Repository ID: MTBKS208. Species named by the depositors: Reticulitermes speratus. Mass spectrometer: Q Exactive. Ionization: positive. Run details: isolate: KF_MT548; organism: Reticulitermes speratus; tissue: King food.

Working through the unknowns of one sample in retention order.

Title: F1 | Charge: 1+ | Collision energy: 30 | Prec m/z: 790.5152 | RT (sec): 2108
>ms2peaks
57.0707,"38" = C4H9+;74.9702,"28";81.0704,"43" = C6H9+;82.0084,"30";97.1017,"40" = C7H13+;109.1012,"48" = C8H13+;179.9827,"42" = C2H8KNO4P+;185.0761,"36"
419.8146,"33";566.4621,"39";605.5492,"100";605.6450,"33";606.5461,"54" = C38H72NO4+;782.8801,"40"
$$$$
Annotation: Ion formula probably C43H78KNO7P+. Another ion of the same compound would help confirm this.

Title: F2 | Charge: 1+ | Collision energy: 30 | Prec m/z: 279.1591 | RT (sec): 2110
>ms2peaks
57.0707,"8" = C4H9+;135.9457,"3";149.0237,"100" = C8H5O3+;150.0270,"9";153.9562,"3";160.9899,"1";167.0344,"3";179.0005,"2"
191.0707,"3";209.0812,"5" = C11H13O4+ (C5H10 lost)
$$$$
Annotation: [M+H]+ of C16H22O4; a weak lead is Dibutyl phthalate, CCCCOC(=O)c1ccccc1C(=O)OCCCC or something close to it. Likely class: Benzene and substituted derivatives.
Possible structures for C16H22O4 [M+H]+ (probability): Dibutyl phthalate, CCCCOC(=O)c1ccccc1C(=O)OCCCC, p=55%; Diisobutyl phthalate, CC(C)COC(=O)c1ccccc1C(=O)OCC(C)C, p=11%; none of these, p=34%

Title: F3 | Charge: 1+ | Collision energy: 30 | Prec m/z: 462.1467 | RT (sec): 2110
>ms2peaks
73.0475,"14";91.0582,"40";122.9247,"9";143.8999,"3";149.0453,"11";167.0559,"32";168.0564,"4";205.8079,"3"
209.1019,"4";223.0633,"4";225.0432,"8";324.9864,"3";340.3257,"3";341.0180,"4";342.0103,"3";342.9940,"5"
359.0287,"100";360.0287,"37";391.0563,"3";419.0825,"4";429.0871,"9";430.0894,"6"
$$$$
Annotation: Reads as siloxane background ion.

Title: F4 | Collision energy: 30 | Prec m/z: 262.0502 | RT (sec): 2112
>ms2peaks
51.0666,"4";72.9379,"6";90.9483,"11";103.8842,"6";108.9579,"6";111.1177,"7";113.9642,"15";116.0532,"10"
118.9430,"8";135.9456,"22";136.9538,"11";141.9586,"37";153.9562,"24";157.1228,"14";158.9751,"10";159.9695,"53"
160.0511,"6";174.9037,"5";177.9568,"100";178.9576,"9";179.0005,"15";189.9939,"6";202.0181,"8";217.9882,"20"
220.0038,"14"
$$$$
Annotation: Likely iron adduct ion: FeC9H18O5+.

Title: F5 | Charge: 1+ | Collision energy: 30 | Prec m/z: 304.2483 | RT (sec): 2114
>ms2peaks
55.0550,"1";69.0707,"28" = C5H9+;70.0742,"1";71.0499,"2";83.0864,"1";111.1174,"100" = C8H15+;112.1207,"9";199.1697,"7" = C12H23O2+
200.1726,"1"
$$$$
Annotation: Likely 2,2,4-Trimethyl-1,3-pentadienol diisobutyrate, CC(C)C(=O)OCC(C)(C)C(OC(=O)C(C)C)C(C)C (C16H30O4, [M+NH4]+). Likely class: Carboxylic acids and derivatives.
Possible structures for C16H30O4 [M+NH4]+ (probability): 2,2,4-Trimethyl-1,3-pentadienol diisobutyrate, CC(C)C(=O)OCC(C)(C)C(OC(=O)C(C)C)C(C)C, p=87%; (3-butanoyloxy-2,2,4-trimethylpentyl) butanoate, CCCC(=O)OCC(C)(C)C(OC(=O)CCC)C(C)C, p=4%; none of these, p=9%

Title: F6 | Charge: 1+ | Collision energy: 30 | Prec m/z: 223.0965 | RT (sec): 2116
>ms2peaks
55.0550,"2";57.0708,"4" = C4H9+;72.9378,"1";83.0862,"3";87.0449,"22" = C4H7O2+;88.0480,"2";89.0605,"23" = C4H9O2+;90.9484,"2"
97.0082,"8";101.0967,"8";107.0709,"8" = C4H11O3+;112.9675,"1";113.9643,"3";131.9741,"2";133.0865,"5";139.0547,"2"
139.9149,"2";140.9614,"1";141.9586,"6";145.1224,"3";149.0237,"100" = C8H5O3+ (C4H10O lost);149.1175,"2";150.0270,"8";151.0970,"8"
158.9729,"1";159.9696,"8";163.0393,"5" = C9H7O3+ (C3H8O lost);163.0758,"2";163.1332,"3";167.0346,"2";177.0549,"24" = C10H9O3+ (C2H6O lost);178.0584,"3"
191.0706,"3";202.0165,"2";207.1590,"6";209.0815,"4" = C11H13O4+ (CH2 lost)
$$$$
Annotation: Likely Diethyl phthalate, CCOC(=O)c1ccccc1C(=O)OCC (C12H14O4, [M+H]+).
Possible structures for C12H14O4 [M+H]+ (probability): Diethyl phthalate, CCOC(=O)c1ccccc1C(=O)OCC, p=85%; none of these, p=15%

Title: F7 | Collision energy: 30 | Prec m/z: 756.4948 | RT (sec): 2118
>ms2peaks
132.0510,"19";179.9824,"100" = C2H8KNO4P+;358.8119,"21";525.8633,"21"
$$$$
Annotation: Probably PE 34:1, C39H76NO8P, as [M+K]+. Another ion of the same compound would help confirm this.

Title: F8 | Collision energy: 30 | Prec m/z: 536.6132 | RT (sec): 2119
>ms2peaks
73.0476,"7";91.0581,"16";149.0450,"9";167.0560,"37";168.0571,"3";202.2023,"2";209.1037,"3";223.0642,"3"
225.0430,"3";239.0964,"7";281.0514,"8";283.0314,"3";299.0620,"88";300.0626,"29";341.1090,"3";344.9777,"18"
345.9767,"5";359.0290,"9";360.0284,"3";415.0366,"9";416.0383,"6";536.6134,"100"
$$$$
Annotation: Reads as siloxane background ion. The spectrum may be mixed.

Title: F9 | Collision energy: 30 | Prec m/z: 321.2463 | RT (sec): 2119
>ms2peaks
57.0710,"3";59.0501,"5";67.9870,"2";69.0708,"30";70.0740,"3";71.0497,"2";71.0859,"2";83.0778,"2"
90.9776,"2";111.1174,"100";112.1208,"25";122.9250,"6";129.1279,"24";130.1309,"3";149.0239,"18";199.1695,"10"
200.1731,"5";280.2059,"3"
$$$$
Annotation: C16H34NO5+; most likely C16H30O5 as [M+NH4]+. No structure assigned. What was isolated is the M+1 isotope of that ion.

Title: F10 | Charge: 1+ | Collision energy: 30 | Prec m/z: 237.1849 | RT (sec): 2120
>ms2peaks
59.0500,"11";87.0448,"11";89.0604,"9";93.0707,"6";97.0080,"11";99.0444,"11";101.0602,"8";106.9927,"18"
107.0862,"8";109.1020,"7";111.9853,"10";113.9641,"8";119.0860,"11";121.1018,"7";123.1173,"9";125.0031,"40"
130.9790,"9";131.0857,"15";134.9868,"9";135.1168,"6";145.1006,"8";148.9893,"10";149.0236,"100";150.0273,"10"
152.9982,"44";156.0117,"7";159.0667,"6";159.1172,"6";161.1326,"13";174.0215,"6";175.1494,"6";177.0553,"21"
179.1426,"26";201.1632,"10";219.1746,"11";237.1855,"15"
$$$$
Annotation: C15H25O2+; most likely C15H24O2 as [M+H]+. No structure assigned. Much of the strong signal is not assigned to this ion. The spectrum may be mixed.

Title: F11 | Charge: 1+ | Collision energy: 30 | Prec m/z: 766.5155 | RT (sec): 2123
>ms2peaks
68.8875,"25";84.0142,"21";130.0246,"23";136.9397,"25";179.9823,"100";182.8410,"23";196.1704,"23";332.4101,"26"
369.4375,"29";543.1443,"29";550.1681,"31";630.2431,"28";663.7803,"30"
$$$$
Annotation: Ion formula probably C41H78KNO7P+. Another ion of the same compound would help confirm this. Much of the strong signal is not assigned to this ion.

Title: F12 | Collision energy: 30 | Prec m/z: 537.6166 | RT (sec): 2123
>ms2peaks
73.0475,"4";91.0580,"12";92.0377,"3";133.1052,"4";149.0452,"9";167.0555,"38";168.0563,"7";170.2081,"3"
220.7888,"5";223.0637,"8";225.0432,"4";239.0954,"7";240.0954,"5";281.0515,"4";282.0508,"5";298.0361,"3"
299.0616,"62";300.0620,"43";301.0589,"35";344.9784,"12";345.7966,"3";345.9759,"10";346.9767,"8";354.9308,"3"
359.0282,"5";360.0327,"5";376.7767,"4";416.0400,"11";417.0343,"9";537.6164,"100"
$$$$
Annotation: Reads as siloxane background ion. The spectrum may be mixed.

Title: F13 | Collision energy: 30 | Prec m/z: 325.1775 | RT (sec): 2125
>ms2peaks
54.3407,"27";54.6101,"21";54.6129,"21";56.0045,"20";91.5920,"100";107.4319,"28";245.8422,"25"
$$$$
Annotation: The ion is C16H30KO4+. Another ion of the same compound would help confirm this. Much of the strong signal is not assigned to this ion.

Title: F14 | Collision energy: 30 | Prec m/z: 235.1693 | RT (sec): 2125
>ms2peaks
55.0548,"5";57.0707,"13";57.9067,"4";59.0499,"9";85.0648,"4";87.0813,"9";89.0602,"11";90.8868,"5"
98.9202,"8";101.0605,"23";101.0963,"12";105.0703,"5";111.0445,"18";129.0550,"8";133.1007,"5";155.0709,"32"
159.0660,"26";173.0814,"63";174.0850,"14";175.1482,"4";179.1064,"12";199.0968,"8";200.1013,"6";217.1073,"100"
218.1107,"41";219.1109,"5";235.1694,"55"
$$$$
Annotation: Ion formula probably C15H23O2+. The call may need more than this one scan. Much of the strong signal is not assigned to this ion. The spectrum may be mixed.

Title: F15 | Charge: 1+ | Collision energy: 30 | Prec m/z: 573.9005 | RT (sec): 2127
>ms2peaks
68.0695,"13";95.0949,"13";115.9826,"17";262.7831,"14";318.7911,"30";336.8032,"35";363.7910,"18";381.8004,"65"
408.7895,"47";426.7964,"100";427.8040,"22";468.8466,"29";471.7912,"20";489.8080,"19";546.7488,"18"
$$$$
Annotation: Reads as inorganic or metal-containing ion.
